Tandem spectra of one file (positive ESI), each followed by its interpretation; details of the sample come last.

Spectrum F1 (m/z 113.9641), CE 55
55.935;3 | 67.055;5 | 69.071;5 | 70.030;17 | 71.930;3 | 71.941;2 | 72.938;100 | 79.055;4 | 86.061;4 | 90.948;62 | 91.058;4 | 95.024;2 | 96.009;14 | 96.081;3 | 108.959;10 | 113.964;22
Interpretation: Probably not a sample metabolite as such: iron adduct ion, FeC2H4NO+. tR 3.2 min.

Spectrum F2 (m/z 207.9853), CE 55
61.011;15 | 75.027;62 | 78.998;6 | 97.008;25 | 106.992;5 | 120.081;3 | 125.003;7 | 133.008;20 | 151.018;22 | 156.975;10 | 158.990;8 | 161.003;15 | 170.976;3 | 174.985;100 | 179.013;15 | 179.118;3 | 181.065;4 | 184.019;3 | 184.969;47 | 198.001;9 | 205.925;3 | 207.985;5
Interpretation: Likely inorganic or metal-containing ion. A better scan would help confirm this. tR 3.1 min.

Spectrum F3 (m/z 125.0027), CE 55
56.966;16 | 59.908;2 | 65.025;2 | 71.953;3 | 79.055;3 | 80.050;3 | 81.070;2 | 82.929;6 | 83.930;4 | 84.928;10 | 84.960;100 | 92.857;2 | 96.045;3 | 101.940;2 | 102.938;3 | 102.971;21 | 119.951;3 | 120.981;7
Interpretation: Likely inorganic or metal-containing ion. tR 3.1 min.

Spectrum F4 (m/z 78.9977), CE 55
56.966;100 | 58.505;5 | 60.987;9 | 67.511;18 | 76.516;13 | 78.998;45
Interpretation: Likely inorganic or metal-containing ion. tR 3.0 min.

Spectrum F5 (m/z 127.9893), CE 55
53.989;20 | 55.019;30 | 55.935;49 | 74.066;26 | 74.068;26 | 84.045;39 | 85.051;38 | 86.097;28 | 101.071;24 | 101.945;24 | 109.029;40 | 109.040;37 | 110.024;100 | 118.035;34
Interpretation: No confident formula. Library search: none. The spectrum may be mixed. tR 3.0 min.

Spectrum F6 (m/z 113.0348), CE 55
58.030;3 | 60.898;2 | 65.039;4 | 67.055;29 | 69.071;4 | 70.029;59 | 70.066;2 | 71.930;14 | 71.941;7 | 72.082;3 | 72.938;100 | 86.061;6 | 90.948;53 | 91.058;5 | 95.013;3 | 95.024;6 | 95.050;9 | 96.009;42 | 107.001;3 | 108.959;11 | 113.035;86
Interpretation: The ion is C4H5N2O2+. The spectrum may be mixed. tR 3.0 min.

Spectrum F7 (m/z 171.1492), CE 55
55.019;12 (C3H3O+) | 55.055;15 (C4H7+) | 56.966;19 | 69.071;39 (C5H9+) | 72.045;78 (C3H6NO+) | 72.082;17 (C4H10N+) | 78.998;17 | 83.086;15 (C6H11+) | 84.045;11 (C4H6NO+) | 84.960;11 | 86.097;100 (C5H12N+) | 87.056;19 (C3H7N2O+) | 89.072;21 (C3H9N2O+) | 97.008;73 | 97.065;25 (C6H9O+) | 98.097;50 (C6H12N+) | 107.049;14 | 114.092;72 (C6H12NO+) | 120.024;26 | 126.092;40 (C7H12NO+) | 129.996;20 | 167.050;11
Interpretation: C9H19N2O+; most likely C9H18N2O as [M+H]+. No structure assigned. The spectrum may be mixed. tR 3.0 min.

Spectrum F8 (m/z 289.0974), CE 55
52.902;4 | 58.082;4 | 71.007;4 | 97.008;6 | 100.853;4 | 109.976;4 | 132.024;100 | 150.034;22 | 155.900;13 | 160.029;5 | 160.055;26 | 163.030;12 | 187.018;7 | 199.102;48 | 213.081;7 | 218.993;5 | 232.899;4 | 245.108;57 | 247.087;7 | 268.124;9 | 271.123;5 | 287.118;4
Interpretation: Neutral losses: CO2 to 245.108, C5H7NO3 to 160.055. No confident formula. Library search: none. tR 3.1 min.

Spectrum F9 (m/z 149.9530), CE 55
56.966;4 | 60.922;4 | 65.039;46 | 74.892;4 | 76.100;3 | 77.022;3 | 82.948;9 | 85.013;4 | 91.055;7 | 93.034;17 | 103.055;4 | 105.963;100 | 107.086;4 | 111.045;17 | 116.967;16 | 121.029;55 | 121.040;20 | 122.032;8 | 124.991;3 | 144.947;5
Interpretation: Neutral losses: CO2 to 105.963. No confident formula. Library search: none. tR 3.2 min.

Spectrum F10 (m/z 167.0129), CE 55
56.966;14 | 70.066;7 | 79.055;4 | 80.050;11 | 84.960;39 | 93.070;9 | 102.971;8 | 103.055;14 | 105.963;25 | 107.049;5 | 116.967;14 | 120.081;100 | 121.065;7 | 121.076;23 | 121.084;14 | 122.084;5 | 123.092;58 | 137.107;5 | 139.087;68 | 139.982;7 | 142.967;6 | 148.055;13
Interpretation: No confident formula. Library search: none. The spectrum may be mixed. tR 3.0 min.

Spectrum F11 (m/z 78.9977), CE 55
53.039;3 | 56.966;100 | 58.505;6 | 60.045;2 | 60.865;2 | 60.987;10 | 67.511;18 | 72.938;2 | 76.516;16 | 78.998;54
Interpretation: Likely inorganic or metal-containing ion. tR 3.1 min.

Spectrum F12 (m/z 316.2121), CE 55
58.066;3 | 62.061;5 (C2H8NO+) | 67.055;3 | 81.071;26 (C6H9+) | 84.081;18 (C5H10N+) | 95.086;4 (C7H11+) | 102.092;100 (C5H12NO+) | 115.039;9 (C5H7O3+) | 123.117;16 (C9H15+) | 128.107;4 (C7H14NO+) | 132.024;2 | 160.019;17 | 183.035;2 | 204.952;5 | 227.097;3 | 273.102;2 | 304.872;4
Interpretation: C16H30NO5+; most likely C16H29NO5 as [M+H]+. No structure assigned. tR 3.0 min.

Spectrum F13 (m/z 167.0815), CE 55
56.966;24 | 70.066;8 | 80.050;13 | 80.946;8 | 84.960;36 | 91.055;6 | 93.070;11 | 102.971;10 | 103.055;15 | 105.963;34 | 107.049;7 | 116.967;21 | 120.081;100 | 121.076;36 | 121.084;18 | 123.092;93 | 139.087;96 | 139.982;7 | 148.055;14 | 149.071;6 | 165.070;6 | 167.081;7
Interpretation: C8H11N2O2+; most likely C8H10N2O2 as [M+H]+. No structure assigned. The spectrum may be mixed. tR 3.0 min.

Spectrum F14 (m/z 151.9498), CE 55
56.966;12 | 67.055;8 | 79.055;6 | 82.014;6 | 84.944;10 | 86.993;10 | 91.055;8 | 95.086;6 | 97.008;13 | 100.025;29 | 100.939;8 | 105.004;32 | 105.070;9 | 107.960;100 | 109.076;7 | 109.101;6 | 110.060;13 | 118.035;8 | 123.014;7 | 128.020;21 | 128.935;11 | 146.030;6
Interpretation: Neutral losses: CO2 to 107.960. No confident formula. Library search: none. tR 3.2 min.

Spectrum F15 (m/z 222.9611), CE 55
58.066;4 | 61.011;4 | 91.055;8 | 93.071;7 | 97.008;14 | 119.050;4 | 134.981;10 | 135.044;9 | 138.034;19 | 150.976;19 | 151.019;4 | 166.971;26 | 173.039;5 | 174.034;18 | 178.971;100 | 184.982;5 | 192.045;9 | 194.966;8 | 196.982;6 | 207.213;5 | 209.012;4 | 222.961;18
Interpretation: Likely inorganic or metal-containing ion. tR 3.0 min.

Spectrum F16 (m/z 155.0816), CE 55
56.966;13 | 67.055;5 (C5H7+) | 70.066;84 (C4H8N+) | 71.050;3 | 72.938;44 | 79.055;3 | 81.071;5 (C6H9+) | 82.066;28 (C5H8N+) | 85.040;7 (C3H5N2O+) | 90.948;23 | 97.008;9 | 98.061;10 (C5H8NO+) | 99.056;4 (C4H7N2O+) | 99.092;13 (C5H11N2+) | 109.102;3 | 113.071;4 (C5H9N2O+) | 113.964;27 | 127.087;40 (C6H11N2O+) | 131.974;9 | 133.008;7 | 151.018;4 | 155.082;100 (C7H11N2O2+ (precursor))
Interpretation: Tentatively Cyclo-prolylglycine, O=C1NCC(=O)N2CCCC12 or a related isomer (C7H10N2O2, [M+H]+). The spectrum may be mixed. tR 3.1 min.
Ranked candidates for C7H10N2O2 [M+H]+: Cyclo-prolylglycine, O=C1NCC(=O)N2CCCC12, p=0.69 | not listed, p=0.31

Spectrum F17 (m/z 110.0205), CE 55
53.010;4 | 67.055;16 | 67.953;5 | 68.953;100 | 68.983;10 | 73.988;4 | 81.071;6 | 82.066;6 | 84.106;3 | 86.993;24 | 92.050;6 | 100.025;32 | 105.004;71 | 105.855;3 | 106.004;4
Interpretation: No confident formula. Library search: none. The spectrum may be mixed. tR 3.1 min.

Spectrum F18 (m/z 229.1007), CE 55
56.966;4 | 70.066;100 (C4H8N+) | 75.027;13 (C3H7S+) | 84.045;6 (C4H6NO+) | 84.082;4 (C5H10N+) | 85.040;58 (C3H5N2O+) | 86.061;4 | 86.097;18 (C5H12N+) | 88.040;3 | 96.081;4 (C6H10N+) | 113.035;35 (C4H5N2O2+) | 113.108;61 (C6H13N2+) | 125.071;64 (C6H9N2O+) | 141.102;81 (C7H13N2O+) | 153.102;18 (C8H13N2O+) | 155.900;13 | 169.097;14 (C8H13N2O2+) | 172.007;4 | 181.097;93 (C9H13N2O2+) | 182.101;5 | 211.108;5 | 212.038;6
Interpretation: Best ion formula, uncertain: C10H17N2O2S+. The spectrum may be mixed. tR 3.1 min.
Ranked candidates for C10H16N2O2S [M+H]+: cyclo(methionylpropyl), CSCCC1NC(=O)C2CCCN2C1=O, p=0.22 | not listed, p=0.78

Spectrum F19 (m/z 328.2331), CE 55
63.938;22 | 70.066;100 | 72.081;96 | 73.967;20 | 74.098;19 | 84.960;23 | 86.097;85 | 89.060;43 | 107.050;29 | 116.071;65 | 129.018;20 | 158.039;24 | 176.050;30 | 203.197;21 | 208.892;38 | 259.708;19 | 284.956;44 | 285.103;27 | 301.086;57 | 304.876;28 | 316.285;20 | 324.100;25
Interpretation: Fragments with one fitting formula: 116.071 C5H10NO2+, 107.050 C7H7O+, 89.060 C4H9O2+, 86.097 C5H12N+, 72.081 C4H10N+. Often a marker: 89.060 (polyethylene glycol unit), 86.097 (leucine or isoleucine immonium); isomers are possible. No confident formula. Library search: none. tR 3.1 min.

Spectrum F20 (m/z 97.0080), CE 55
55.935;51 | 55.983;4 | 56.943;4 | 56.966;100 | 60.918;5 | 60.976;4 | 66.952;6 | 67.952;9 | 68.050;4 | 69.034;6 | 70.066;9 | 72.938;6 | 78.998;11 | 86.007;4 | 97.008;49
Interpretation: Likely inorganic or metal-containing ion. tR 3.1 min.

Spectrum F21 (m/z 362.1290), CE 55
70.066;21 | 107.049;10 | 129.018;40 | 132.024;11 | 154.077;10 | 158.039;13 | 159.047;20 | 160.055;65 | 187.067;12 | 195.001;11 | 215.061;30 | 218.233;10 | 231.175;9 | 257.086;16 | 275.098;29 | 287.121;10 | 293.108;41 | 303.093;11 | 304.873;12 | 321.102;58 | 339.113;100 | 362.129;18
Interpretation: Fragments with one fitting formula: 107.049 C7H7O+, 70.066 C4H8N+. Often a marker: 70.066 (proline immonium); isomers are possible. No confident formula. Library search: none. tR 3.1 min.

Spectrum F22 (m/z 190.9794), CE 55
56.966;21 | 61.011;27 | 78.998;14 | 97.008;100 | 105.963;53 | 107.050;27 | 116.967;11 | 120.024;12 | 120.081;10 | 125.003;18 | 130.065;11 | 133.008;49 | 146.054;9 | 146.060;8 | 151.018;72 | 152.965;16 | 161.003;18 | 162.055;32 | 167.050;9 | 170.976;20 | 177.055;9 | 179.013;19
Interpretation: Likely inorganic or metal-containing ion. A better scan would help confirm this. tR 3.1 min.

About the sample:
Species: Bacteroides thetaiotaomicron
Instrument: Thermo Q-Exactive HF
Preparation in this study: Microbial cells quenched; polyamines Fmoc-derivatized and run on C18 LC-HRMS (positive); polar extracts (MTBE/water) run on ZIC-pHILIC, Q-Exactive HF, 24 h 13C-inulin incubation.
Treatment: 13C-labelled inulin tracer
Method: Fmoc-derivatization-LC-HRMS
Material: microbial cells
Time: 24 h
Strain: ATCC 29148
Title: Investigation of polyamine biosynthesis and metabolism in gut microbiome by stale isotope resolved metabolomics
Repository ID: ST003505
